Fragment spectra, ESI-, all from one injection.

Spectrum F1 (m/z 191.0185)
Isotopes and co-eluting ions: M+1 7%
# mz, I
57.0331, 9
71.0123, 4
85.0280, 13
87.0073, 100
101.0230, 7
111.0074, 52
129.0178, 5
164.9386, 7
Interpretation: Ion C6H7O7-, likely [M-H]- of C6H8O7; structure open. RT 640 s. Collision energy 35.

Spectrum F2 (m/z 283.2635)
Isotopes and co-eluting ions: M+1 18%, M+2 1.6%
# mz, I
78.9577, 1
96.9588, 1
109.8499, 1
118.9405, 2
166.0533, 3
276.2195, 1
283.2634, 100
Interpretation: Best ion formula, uncertain: C18H35O2-. RT 640 s. Collision energy 35.

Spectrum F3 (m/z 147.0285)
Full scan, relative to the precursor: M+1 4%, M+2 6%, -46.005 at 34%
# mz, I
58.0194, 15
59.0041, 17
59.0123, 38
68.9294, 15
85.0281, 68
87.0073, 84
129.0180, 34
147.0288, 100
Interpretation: The ion is C5H7O5-. RT 643 s. Collision energy 35.

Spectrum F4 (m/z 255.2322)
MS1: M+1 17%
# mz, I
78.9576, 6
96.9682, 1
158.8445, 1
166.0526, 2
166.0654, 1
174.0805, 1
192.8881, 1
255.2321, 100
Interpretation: Best ion formula, uncertain: C16H31O2-. A better scan would help confirm this. RT 647 s. Collision energy 35.

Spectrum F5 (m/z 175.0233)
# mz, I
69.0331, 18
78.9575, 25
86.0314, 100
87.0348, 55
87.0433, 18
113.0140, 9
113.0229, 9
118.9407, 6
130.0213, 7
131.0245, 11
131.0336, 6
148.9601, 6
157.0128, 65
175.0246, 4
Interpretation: Best ion formula, uncertain: C6H7O6-. This ion alone may not settle the call. Much of the strong signal is not assigned to this ion. The spectrum may be mixed. RT 650 s. Collision energy 35.

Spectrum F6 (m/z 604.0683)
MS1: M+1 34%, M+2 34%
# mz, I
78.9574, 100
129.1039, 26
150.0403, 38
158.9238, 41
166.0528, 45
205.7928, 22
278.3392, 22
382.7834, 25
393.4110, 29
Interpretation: The ion is C16H24N5O16P2-. Much of the strong signal is not assigned to this ion. RT 650 s. Collision energy 35.

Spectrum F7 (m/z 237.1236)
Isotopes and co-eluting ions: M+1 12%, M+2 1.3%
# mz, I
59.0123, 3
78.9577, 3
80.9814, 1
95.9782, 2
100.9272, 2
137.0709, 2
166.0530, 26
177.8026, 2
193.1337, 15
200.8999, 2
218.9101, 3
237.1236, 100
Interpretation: Best ion formula, uncertain: C12H17N2O3-. A better scan would help confirm this. RT 661 s. Collision energy 35.

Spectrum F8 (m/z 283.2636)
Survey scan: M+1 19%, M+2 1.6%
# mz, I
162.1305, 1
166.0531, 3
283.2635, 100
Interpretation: The ion is C18H35O2-. A better scan would help confirm this. RT 664 s. Collision energy 35.

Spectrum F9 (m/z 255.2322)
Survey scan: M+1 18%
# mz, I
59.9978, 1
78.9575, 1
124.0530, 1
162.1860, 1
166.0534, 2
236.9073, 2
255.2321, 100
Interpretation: Ion C16H31O2-, likely [M-H]- of C16H32O2; structure open. RT 671 s. Collision energy 35.

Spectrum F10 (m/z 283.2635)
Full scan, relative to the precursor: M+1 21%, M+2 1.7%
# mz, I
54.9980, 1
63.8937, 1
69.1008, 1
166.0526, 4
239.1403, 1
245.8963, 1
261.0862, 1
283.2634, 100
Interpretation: Best ion formula, uncertain: C18H35O2-. RT 688 s. Collision energy 35.

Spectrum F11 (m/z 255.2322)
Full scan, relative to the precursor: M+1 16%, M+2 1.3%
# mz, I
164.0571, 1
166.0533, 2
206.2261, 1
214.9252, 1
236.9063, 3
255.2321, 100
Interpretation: Best ion formula, uncertain: C16H31O2-. RT 695 s. Collision energy 35.

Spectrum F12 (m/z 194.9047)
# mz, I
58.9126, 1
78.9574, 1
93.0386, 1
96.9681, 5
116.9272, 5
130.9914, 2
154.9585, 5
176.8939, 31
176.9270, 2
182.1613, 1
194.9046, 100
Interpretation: Likely inorganic or metal-containing ion. RT 696 s. Collision energy 35.

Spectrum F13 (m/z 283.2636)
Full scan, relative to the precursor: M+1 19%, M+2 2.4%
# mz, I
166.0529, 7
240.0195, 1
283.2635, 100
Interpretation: The ion is C18H35O2-. A better scan would help confirm this. RT 712 s. Collision energy 35.

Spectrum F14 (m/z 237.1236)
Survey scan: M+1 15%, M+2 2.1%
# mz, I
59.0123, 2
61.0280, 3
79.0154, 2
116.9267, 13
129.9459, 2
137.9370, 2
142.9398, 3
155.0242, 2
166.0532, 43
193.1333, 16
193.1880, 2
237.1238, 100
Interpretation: Best ion formula, uncertain: C12H17N2O3-. A better scan would help confirm this. RT 716 s. Collision energy 35.

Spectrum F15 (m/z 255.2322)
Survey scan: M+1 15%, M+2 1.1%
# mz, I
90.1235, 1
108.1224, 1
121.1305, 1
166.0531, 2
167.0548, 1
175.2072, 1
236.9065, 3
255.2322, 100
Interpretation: Best ion formula, uncertain: C16H31O2-. RT 719 s. Collision energy 35.

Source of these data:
Sample origin: Mus musculus
MS platform: Thermo Q Exactive Orbitrap
Time: embryonic day 12
Genotype: Akita diabetic dam
Health: diabetic pregnancy (hyperglycemic)
Treatment: 13C-glucose infusion of dam for 3 hours
Material: fetal heart
Study: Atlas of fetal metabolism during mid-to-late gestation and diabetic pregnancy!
